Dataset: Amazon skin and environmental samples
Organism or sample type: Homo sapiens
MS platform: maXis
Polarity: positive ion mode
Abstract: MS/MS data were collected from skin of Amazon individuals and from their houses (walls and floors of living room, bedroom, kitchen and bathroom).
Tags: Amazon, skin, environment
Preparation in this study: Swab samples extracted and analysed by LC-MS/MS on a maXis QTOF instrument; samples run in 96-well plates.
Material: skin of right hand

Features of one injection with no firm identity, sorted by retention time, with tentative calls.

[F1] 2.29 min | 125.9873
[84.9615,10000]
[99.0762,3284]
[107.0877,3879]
Best ion formula, uncertain: C3H6Cl2N+. Estimated probability 0.72.
Peak assignments: 84.9615 = CH3Cl2+ loss of C2H3N

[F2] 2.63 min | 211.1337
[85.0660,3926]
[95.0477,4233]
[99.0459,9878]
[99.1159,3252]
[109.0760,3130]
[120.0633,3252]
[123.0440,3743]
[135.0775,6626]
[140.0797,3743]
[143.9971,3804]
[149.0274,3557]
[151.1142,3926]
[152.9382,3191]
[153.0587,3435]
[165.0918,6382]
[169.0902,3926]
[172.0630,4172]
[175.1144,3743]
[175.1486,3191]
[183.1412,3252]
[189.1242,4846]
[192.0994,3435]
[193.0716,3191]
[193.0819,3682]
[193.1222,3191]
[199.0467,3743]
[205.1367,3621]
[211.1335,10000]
Best ion formula, uncertain: C12H19O3+. Some main peaks are unassigned, so the spectrum may be mixed.

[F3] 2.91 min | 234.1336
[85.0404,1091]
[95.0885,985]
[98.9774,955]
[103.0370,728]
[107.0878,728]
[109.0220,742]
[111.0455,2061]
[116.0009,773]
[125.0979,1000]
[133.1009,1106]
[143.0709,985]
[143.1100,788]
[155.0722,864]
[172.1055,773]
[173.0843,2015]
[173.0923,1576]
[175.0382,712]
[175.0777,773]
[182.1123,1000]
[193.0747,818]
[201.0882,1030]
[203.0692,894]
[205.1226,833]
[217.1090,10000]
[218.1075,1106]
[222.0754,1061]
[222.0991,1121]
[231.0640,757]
Composition C10H20NO5+; not identified further.
